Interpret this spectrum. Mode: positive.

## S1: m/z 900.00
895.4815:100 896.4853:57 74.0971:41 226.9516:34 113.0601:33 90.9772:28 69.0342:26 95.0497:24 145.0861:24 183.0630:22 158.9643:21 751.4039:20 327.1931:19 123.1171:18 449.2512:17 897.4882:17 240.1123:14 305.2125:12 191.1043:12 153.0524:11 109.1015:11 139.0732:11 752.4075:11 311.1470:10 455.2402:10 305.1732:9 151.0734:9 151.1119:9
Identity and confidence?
Fragments with one fitting formula: 151.1119 C10H15O+, 145.0861 C7H13O3+, 123.1171 C9H15+, 113.0601 C6H9O2+, 109.1015 C8H13+, 95.0497 C6H7O+, 74.0971 C4H12N+. Retention 637 s.

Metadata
Instrument: Q Exactive HF
Preparation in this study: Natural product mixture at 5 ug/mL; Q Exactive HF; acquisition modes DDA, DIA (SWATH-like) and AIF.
Dose: 5 ug/mL
Method: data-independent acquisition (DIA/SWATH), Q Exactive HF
Material: mixture of natural product standards
Run type: standard
Dataset: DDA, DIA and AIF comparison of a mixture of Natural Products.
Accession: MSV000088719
